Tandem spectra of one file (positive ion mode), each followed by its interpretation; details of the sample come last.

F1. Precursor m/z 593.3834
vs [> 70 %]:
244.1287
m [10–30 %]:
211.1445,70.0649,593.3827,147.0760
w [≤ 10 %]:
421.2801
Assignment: By mass alone: 147.0760 C5H11N2O3+, 70.0649 C4H8N+. No confident formula. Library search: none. Retention 7.7 min.

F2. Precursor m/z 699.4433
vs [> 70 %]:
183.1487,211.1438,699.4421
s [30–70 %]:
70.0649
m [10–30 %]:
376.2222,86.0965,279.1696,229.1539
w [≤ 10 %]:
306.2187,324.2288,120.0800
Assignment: Ion C37H59N6O7+, likely [M+H]+ of C37H58N6O7; structure open. Estimated probability 0.75. Retention 7.5 min.
Fragment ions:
- 70.0649: C4H8N+
- 86.0965: C5H12N+
- 211.1438: C11H19N2O2+
- 229.1539: C11H21N2O3+
- 279.1696: C15H23N2O3+
- 376.2222: C20H30N3O4+
- 699.4421: precursor

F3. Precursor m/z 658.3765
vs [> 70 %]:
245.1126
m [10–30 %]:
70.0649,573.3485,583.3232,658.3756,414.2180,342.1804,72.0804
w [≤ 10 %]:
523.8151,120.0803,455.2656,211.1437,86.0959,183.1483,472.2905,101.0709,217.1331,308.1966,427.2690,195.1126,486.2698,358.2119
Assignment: By mass alone: 120.0803 C8H10N+, 72.0804 C4H10N+, 70.0649 C4H8N+. No confident formula. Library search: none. Retention 7.5 min.

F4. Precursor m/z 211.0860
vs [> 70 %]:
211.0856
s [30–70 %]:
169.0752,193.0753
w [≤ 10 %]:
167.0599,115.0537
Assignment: Likely 1-acetyl beta carboline, CC(=O)c1nccc2c1[nH]c1ccccc12 (C13H10N2O, [M+H]+). Estimated probability 0.74. Retention 7.7 min.
Fragment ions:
- 115.0537: C9H7+
- 167.0599: C11H7N2+
- 169.0752: C11H9N2+
- 193.0753: C13H9N2+
- 211.0856: precursor
Ranked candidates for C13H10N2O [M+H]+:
- 1-acetyl beta carboline, CC(=O)c1nccc2c1[nH]c1ccccc12 0.74
- 1-(3H-benzo[e]benzimidazol-2-yl)ethanone, CC(=O)c1nc2c(ccc3ccccc32)[nH]1 0.05
- none of these 0.21

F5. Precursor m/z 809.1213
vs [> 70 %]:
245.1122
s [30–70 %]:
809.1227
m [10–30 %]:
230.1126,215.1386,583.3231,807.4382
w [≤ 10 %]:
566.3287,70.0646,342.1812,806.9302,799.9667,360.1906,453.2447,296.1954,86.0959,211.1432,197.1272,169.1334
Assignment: By mass alone: 86.0959 C5H12N+, 70.0646 C4H8N+. No confident formula. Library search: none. Retention 7.6 min.

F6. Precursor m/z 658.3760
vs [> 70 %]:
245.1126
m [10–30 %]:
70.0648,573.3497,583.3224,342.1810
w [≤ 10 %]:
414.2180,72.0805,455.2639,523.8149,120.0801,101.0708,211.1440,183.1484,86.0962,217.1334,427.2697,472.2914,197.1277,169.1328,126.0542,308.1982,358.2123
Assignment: By mass alone: 120.0801 C8H10N+, 101.0708 C4H9N2O+, 72.0805 C4H10N+, 70.0648 C4H8N+. No confident formula. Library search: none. Retention 7.8 min.

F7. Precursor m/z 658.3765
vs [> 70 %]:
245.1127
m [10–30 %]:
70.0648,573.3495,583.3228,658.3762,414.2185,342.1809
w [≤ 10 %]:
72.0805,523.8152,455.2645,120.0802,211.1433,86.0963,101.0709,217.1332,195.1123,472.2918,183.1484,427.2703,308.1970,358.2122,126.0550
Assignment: By mass alone: 120.0802 C8H10N+, 72.0805 C4H10N+, 70.0648 C4H8N+. No confident formula. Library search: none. Retention 7.5 min.

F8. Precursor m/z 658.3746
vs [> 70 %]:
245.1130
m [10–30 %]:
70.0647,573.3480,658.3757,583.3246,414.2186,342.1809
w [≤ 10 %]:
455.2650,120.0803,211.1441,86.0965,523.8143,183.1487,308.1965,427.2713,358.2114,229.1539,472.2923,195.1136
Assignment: By mass alone: 120.0803 C8H10N+, 86.0965 C5H12N+, 70.0647 C4H8N+. No confident formula. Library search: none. Retention 7.8 min.

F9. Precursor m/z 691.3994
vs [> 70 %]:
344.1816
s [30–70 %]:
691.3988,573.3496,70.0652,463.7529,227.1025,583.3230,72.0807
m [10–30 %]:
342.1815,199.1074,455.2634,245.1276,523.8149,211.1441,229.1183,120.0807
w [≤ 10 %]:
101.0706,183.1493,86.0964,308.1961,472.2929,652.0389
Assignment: By mass alone: 120.0807 C8H10N+, 101.0706 C4H9N2O+, 86.0964 C5H12N+, 72.0807 C4H10N+, 70.0652 C4H8N+. No confident formula. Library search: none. Retention 7.8 min.

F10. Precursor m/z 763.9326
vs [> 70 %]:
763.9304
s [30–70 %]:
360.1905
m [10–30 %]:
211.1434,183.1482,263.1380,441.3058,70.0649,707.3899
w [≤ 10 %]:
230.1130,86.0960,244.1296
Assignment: By mass alone: 86.0960 C5H12N+, 70.0649 C4H8N+. No confident formula. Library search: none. Retention 7.5 min.

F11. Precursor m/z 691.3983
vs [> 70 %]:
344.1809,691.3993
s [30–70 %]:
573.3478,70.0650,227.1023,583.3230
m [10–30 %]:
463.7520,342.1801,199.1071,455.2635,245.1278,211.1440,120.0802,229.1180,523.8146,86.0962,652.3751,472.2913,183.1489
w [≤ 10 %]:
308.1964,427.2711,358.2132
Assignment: By mass alone: 120.0802 C8H10N+, 86.0962 C5H12N+, 70.0650 C4H8N+. No confident formula. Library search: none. Retention 7.8 min.

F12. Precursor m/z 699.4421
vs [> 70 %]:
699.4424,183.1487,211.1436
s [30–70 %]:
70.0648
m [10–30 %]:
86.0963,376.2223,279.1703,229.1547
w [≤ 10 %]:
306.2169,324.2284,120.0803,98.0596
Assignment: Ion C37H59N6O7+, likely [M+H]+ of C37H58N6O7; structure open. Estimated probability 0.76. Retention 7.5 min.
Fragment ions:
- 70.0648: C4H8N+
- 86.0963: C5H12N+
- 211.1436: C11H19N2O2+
- 229.1547: C11H21N2O3+
- 279.1703: C15H23N2O3+
- 306.2169: C17H28N3O2+
- 376.2223: C20H30N3O4+
- 699.4424: precursor

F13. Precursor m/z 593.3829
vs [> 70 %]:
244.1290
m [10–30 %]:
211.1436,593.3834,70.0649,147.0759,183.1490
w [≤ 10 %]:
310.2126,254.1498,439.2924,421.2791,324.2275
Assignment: By mass alone: 147.0759 C5H11N2O3+, 70.0649 C4H8N+. No confident formula. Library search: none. Retention 7.7 min.

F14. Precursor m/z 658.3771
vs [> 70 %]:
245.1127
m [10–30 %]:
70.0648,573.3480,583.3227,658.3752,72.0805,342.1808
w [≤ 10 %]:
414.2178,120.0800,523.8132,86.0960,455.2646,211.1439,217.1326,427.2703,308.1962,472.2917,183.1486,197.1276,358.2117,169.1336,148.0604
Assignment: By mass alone: 120.0800 C8H10N+, 86.0960 C5H12N+, 72.0805 C4H10N+, 70.0648 C4H8N+. No confident formula. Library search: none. Retention 7.8 min.

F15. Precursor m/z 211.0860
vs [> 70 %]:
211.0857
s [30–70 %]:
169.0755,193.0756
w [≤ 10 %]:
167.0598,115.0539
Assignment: Likely 1-acetyl beta carboline, CC(=O)c1nccc2c1[nH]c1ccccc12 (C13H10N2O, [M+H]+). Estimated probability 0.74. Retention 7.7 min.
Fragment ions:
- 115.0539: C9H7+
- 167.0598: C11H7N2+
- 169.0755: C11H9N2+
- 193.0756: C13H9N2+
- 211.0857: precursor
Ranked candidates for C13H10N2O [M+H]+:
- 1-acetyl beta carboline, CC(=O)c1nccc2c1[nH]c1ccccc12 0.74
- 1-(3H-benzo[e]benzimidazol-2-yl)ethanone, CC(=O)c1nc2c(ccc3ccccc32)[nH]1 0.05
- none of these 0.21

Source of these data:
Organism or sample type: Burkholderia multivorans
MS platform: impact II
Run details: treatment: untreated control; strain: CF1; time: 48 h; extract: solid-phase extraction; medium: LB
Dataset: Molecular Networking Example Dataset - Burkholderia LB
Keywords: Burkholderia, ornibactin
